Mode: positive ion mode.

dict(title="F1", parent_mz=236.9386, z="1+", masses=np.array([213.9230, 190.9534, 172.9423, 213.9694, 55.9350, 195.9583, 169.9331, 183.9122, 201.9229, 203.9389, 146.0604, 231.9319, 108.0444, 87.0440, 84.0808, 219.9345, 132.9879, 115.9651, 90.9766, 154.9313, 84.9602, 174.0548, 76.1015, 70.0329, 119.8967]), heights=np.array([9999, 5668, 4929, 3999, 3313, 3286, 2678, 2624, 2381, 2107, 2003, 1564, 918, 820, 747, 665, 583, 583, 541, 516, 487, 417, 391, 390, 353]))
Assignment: Likely inorganic or metal-containing ion. (p = 0.80). Eluted at 0.9 min.

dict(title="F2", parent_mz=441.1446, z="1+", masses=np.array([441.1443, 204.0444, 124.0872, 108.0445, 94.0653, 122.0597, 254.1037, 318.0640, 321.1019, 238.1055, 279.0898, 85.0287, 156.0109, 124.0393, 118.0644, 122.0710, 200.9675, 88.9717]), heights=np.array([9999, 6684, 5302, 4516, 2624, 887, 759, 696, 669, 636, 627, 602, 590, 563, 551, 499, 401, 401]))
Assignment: [M+H]+ of C18H24N4O7S, probably Cc1cc(C)nc(NS(=O)(=O)c2ccc(NC3OC(CO)C(O)C(O)C3O)cc2)n1. Likely class: Benzene and substituted derivatives. (p = 0.72). Eluted at 0.9 min.
Assigned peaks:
  85.0287: C4H5O2+
  94.0653: C6H8N+
  108.0445: C6H6NO+
  118.0644: C8H8N+
  122.0597: C7H8NO+
  122.0710: C6H8N3+
  124.0393: C6H6NO2+
  124.0872: C6H10N3+
  156.0109: C6H6NO2S+
  279.0898: C11H19O6S+
  318.0640: C12H16NO7S+
  441.1443: precursor
Candidates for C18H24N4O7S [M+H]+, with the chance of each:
  Cc1cc(C)nc(NS(=O)(=O)c2ccc(NC3OC(CO)C(O)C(O)C3O)cc2)n1: 72%
  something else: 28%

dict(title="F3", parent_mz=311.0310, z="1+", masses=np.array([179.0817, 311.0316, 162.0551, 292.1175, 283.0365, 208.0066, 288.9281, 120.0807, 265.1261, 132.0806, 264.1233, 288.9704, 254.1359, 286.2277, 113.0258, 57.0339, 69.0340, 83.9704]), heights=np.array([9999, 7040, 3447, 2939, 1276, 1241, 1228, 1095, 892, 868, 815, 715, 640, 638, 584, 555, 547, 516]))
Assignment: Mass differences fit CO to 283.0365. Small ions: 69.0340 C4H5O+, 57.0339 C3H5O+. Formula candidates: C10H12N2NaO6S+ (59% of fragment height). Eluted at 0.9 min.
